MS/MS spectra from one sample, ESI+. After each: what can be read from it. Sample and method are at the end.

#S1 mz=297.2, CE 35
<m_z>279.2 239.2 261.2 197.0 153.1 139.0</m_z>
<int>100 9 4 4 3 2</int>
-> Ion formula probably C18H33O3+. This scan alone may not settle the call. It comes off at 81.5 min.

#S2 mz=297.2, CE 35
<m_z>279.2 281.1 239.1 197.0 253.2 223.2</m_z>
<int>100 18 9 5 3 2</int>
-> Ion formula probably C18H33O3+. This scan alone may not settle the call. It comes off at 82.3 min.

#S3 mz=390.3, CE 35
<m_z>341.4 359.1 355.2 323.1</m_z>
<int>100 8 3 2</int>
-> Ion formula probably C24H40NO3+. This scan alone may not settle the call. It comes off at 83.0 min.

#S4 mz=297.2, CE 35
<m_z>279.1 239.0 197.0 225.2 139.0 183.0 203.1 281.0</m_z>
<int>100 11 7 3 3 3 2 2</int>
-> The ion is C18H33O3+. This scan alone may not settle the call. It comes off at 83.1 min.

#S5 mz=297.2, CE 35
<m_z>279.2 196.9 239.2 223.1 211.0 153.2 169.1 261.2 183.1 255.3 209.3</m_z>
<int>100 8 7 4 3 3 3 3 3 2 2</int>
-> Ion formula probably C18H33O3+. This scan alone may not settle the call. It comes off at 83.5 min.

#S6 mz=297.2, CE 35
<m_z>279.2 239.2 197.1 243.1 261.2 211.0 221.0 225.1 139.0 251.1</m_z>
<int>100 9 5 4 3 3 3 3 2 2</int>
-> Ion formula probably C18H33O3+. This scan alone may not settle the call. It comes off at 84.4 min.

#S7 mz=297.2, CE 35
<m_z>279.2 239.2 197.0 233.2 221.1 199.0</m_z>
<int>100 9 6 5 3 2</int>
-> Ion formula probably C18H33O3+. This scan alone may not settle the call. It comes off at 84.8 min.

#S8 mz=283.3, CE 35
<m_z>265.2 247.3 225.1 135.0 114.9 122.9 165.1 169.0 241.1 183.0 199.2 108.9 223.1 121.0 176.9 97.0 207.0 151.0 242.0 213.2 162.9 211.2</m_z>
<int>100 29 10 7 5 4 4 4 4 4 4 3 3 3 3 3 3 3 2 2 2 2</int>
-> Ion formula probably C18H35O2+. This scan alone may not settle the call. The spectrum may be mixed. It comes off at 84.9 min.

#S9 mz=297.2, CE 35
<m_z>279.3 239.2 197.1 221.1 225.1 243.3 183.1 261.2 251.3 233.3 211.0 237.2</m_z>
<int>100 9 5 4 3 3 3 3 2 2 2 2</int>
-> Ion formula probably C18H33O3+. This scan alone may not settle the call. It comes off at 87.4 min.

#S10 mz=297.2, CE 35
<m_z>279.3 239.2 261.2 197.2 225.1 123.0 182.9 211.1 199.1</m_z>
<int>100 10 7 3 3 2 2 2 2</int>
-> Ion formula probably C18H33O3+. This scan alone may not settle the call. It comes off at 87.7 min.

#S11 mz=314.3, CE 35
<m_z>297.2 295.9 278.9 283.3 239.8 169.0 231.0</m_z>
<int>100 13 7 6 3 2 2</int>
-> Ion formula probably C18H36NO3+. Another ion of the same compound would help confirm this. It comes off at 87.8 min.

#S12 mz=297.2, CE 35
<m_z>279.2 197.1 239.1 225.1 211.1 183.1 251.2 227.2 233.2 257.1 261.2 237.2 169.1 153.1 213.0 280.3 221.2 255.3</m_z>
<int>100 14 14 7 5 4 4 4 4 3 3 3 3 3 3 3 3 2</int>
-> Ion formula probably C18H33O3+. The call may need more than this one scan. It comes off at 89.0 min.

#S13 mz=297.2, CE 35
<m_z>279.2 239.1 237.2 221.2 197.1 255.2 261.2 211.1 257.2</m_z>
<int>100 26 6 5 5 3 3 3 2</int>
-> The ion is C18H33O3+. This scan alone may not settle the call. It comes off at 90.3 min.

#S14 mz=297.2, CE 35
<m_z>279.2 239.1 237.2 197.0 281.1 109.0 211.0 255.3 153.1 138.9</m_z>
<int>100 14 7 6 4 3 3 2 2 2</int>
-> The ion is C18H33O3+. This scan alone may not settle the call. It comes off at 91.2 min.

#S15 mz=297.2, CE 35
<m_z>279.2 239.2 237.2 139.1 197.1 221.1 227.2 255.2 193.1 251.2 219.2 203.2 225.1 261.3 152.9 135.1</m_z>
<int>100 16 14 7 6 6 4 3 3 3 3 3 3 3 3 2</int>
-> Ion formula probably C18H33O3+. It comes off at 92.0 min.

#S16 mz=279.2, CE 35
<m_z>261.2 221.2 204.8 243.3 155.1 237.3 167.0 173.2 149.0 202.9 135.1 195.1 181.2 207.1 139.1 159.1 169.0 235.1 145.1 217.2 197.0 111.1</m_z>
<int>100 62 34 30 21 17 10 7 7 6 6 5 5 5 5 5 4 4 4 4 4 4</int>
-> Ion formula probably C18H31O2+. Another ion of the same compound would help confirm this. It comes off at 92.7 min.

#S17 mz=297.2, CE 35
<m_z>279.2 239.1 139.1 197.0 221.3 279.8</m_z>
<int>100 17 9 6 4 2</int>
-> The ion is C18H33O3+. This scan alone may not settle the call. It comes off at 93.7 min.

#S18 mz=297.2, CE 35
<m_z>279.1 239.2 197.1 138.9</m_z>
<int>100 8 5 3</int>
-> The ion is C18H33O3+. This scan alone may not settle the call. It comes off at 94.2 min.

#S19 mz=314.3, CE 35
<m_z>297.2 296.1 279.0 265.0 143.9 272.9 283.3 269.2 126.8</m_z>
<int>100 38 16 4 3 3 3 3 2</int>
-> Ion formula probably C18H36NO3+. Another ion of the same compound would help confirm this. It comes off at 95.4 min.

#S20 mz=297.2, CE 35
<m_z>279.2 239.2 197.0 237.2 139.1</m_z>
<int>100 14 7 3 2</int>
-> Ion formula probably C18H33O3+. This scan alone may not settle the call. It comes off at 95.8 min.

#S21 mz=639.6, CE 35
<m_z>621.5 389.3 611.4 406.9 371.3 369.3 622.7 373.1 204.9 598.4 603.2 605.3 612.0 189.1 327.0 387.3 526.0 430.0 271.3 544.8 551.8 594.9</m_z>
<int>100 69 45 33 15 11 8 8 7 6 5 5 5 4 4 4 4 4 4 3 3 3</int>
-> Ion formula probably C39H75O6+. Another ion of the same compound would help confirm this. It comes off at 99.5 min.

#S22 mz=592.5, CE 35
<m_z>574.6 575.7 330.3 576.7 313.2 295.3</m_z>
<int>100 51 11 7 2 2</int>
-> Likely inorganic or metal-containing ion. This scan alone may not settle the call. It comes off at 101.2 min.

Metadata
Mass spectrometer: LTQ-FT (Thermo Fisher Scientific)
Run details: blank or medium control
Data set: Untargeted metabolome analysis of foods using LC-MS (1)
